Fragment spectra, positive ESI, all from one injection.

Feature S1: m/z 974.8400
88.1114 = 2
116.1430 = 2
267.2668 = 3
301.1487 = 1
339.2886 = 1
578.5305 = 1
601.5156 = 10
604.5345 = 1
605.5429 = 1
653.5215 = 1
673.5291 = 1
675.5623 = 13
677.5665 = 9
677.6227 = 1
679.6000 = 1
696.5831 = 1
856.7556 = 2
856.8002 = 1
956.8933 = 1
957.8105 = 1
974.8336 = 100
Ion formula probably C58H113NNaO8+. This ion alone may not settle the call. It comes off at 10.6 min.
Fragment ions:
m/z 974.8336 precursor
m/z 957.8105 C58H110NaO8+ (NH3 lost)
m/z 856.7556 C51H102NO8+ (C7H11Na lost)
m/z 601.5156 C37H70NaO4+
m/z 339.2886 C21H39O3+
m/z 267.2668 C18H35O+
m/z 116.1430 C7H18N+
m/z 88.1114 C5H14N+

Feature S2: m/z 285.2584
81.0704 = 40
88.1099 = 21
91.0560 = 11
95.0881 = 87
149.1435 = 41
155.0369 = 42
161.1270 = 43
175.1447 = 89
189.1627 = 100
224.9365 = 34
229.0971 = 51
Ion formula probably C21H33+. It comes off at 10.7 min.

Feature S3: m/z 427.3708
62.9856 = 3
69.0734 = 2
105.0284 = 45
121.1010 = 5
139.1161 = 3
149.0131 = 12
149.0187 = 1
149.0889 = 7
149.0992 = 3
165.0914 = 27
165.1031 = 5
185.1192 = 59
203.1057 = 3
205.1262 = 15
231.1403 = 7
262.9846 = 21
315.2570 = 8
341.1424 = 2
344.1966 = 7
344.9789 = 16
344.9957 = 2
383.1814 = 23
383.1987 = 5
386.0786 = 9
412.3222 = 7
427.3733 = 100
Fragments with one fitting formula: 165.0914 C10H13O2+, 121.1010 C9H13+. No formula scored well. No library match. It comes off at 11.4 min.

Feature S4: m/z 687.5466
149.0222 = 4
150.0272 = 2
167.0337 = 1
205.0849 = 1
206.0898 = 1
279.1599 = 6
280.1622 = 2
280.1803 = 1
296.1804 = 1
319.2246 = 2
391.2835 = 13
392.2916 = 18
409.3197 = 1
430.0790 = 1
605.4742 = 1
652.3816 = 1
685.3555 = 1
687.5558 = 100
Tentative formulas, best first: C38H76N2O6P+ (score 0.29, explains 87%). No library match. It comes off at 11.9 min.

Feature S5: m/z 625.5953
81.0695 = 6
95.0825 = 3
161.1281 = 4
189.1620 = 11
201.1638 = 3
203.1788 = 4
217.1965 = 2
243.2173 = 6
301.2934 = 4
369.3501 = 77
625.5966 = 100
Tentative formulas, best first: C43H77O2+ (score 0.74, explains 52%). If right, neutral C43H76O2, [M+H]+. Under C43H77O2+: main product ions: 369.3501 C27H45+, 203.1788 C15H23+, 201.1638 C15H21+, 81.0695 C6H9+. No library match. It comes off at 11.0 min.

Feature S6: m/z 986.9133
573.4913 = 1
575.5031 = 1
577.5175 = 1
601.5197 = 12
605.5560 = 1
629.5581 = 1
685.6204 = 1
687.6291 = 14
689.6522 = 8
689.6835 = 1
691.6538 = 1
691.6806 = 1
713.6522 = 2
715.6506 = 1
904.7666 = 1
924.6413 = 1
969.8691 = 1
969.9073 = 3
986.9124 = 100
Ion formula probably C63H120NO6+. It comes off at 11.4 min.
Fragment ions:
m/z 986.9124 precursor
m/z 969.9073 C63H119NO5+•
m/z 687.6291 C45H83O4+
m/z 601.5197 C39H69O4+
m/z 577.5175 C37H69O4+
m/z 575.5031 C37H67O4+

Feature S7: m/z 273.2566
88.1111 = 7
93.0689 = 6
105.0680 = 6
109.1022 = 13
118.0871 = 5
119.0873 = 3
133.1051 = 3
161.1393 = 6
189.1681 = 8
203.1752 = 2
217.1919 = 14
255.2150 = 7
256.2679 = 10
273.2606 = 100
Neutral losses: C4H8 to 217.1919. Fragments with one fitting formula: 93.0689 C7H9+. No formula scored well. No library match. It comes off at 11.0 min.

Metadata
Sample: run type: pooled QC
Data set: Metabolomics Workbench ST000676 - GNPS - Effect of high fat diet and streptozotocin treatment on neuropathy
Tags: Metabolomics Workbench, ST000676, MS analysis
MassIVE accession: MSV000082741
